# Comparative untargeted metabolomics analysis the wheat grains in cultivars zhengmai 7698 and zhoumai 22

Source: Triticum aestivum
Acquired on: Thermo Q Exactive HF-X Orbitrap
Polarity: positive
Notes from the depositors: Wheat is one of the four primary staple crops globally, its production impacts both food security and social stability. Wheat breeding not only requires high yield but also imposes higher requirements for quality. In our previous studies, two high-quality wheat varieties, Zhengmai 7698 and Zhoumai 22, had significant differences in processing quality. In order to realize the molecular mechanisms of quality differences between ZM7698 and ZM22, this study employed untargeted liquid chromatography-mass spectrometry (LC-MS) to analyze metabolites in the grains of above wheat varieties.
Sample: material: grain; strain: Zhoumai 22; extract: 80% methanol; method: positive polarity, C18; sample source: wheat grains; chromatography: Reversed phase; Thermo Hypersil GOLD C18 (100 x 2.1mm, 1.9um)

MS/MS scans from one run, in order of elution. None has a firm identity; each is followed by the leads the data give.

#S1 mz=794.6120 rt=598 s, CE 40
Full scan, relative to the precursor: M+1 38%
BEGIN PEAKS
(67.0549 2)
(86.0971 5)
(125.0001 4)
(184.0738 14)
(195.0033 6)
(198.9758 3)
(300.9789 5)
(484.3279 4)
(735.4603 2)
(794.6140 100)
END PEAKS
By mass alone: 86.0971 C5H12N+, 67.0549 C5H7+.

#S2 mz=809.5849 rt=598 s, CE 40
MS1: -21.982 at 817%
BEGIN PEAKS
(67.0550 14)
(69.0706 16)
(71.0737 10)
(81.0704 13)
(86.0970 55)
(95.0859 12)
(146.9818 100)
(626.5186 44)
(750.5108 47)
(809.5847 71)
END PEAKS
A weak lead: PC 36:2, C44H84NO8P, [M+Na]+. What was isolated is the M+1 isotope of that ion. Confidence 0.67.

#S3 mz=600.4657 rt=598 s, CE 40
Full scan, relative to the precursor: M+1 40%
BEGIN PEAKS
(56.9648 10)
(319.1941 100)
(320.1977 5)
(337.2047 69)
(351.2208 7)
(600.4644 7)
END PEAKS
Candidate ion formulas, none certain: C34H66NO5S+ (score 0.17, explains 72%).
